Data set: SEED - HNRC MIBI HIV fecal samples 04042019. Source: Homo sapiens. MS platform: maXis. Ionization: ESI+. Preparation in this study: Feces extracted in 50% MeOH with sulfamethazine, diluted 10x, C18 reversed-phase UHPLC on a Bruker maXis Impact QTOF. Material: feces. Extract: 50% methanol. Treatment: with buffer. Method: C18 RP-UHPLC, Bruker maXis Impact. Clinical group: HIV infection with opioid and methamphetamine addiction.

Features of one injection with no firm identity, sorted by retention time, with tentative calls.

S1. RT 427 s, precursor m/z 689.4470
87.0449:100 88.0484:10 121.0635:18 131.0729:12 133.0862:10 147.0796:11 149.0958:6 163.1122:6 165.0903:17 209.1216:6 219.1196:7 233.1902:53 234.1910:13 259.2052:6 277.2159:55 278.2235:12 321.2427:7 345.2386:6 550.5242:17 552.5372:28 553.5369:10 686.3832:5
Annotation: Best ion formula, uncertain: C36H65O12+. This ion alone may not settle the call. Estimated probability 0.68.
Assigned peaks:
87.0449: C4H7O2+
133.0862: C6H13O3+
149.0958: C10H13O+
163.1122: C11H15O+
233.1902: C16H25O+
259.2052: C18H27O+
277.2159: C18H29O2+
278.2235: C18H30O2+•
321.2427: C20H33O3+

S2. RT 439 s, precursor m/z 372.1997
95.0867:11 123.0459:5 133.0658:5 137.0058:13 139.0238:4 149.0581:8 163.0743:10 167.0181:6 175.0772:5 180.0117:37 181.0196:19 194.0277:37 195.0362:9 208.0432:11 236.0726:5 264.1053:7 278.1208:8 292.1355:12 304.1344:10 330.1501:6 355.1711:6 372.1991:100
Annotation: Best ion formula, uncertain: C22H30NO2S+. Estimated probability 0.54.
Assigned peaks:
95.0867: C7H11+
133.0658: C9H9O+
137.0058: C7H5OS+
180.0117: C8H6NO2S+ (loss of C14H24)
181.0196: C8H7NO2S+•
194.0277: C9H8NO2S+ (loss of C13H22)
195.0362: C9H9NO2S+•
208.0432: C10H10NO2S+ (loss of C12H20)
264.1053: C14H18NO2S+ (loss of C8H12)
278.1208: C15H20NO2S+ (loss of C7H10)
372.1991: C22H30NO2S+ (precursor)
Ranked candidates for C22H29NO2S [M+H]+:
CC1=CCCC2C1(C)CCC(C)C2(C)Cc1cc(O)cc2nc(S)oc12 (in silico) 12%
none of these 88%

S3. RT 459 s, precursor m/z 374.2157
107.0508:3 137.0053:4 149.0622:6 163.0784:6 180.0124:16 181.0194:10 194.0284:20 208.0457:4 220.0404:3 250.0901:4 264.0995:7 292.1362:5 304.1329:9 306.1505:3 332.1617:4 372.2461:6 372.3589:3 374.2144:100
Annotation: Candidate ion formulas, none certain: C22H32NO2S+ (score 0.17, explains 49%). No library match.

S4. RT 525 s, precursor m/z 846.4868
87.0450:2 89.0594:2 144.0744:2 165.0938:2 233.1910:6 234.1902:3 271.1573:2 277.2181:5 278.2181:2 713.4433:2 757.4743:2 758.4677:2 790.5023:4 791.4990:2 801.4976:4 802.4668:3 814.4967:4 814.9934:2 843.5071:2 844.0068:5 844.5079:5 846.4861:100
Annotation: By mass alone: 89.0594 C4H9O2+, 87.0450 C4H7O2+. Often a marker: 89.0594 (polyethylene glycol unit); isomers are possible. No formula scored well. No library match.

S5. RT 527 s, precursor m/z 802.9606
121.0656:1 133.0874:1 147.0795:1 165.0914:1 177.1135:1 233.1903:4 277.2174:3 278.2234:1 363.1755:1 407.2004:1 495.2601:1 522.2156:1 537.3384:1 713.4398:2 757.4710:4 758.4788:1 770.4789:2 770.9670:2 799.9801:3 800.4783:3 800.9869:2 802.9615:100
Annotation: By mass alone: 121.0656 C8H9O+. No formula scored well. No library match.

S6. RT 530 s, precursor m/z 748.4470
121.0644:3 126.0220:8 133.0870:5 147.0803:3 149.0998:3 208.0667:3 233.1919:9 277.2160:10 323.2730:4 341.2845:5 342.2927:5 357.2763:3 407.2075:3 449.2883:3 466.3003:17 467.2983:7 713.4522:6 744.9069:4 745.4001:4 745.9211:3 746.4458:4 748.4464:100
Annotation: By mass alone: 133.0870 C6H13O3+. Often a marker: 133.0870 (polyethylene glycol unit); isomers are possible. No formula scored well. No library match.

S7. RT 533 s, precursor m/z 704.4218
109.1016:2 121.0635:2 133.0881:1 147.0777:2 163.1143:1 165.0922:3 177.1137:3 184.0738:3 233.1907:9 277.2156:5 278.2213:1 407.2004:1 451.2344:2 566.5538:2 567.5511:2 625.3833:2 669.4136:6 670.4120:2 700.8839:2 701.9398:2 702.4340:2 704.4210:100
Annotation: By mass alone: 165.0922 C10H13O2+, 109.1016 C8H13+. No formula scored well. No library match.

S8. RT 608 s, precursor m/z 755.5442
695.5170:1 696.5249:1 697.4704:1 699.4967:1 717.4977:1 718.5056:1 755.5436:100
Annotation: Best ion formula, uncertain: C44H76NaO8+.

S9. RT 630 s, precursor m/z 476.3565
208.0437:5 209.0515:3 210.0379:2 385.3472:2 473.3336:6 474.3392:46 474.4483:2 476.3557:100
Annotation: Candidate ion formulas, none certain: C29H50NO2S+ (score 0.10, explains 93%). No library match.

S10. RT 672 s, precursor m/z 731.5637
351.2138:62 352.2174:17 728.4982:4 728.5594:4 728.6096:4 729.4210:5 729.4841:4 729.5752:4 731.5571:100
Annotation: Candidate ion formulas, none certain: C41H80O8P+ (score 0.09, explains 49%). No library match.

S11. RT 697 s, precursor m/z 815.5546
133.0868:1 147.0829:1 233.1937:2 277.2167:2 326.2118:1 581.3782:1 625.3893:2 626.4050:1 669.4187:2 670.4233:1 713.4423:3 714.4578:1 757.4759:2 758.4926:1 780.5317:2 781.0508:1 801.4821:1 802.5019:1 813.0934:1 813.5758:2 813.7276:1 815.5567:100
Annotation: By mass alone: 133.0868 C6H13O3+. Often a marker: 133.0868 (polyethylene glycol unit); isomers are possible. No formula scored well. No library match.
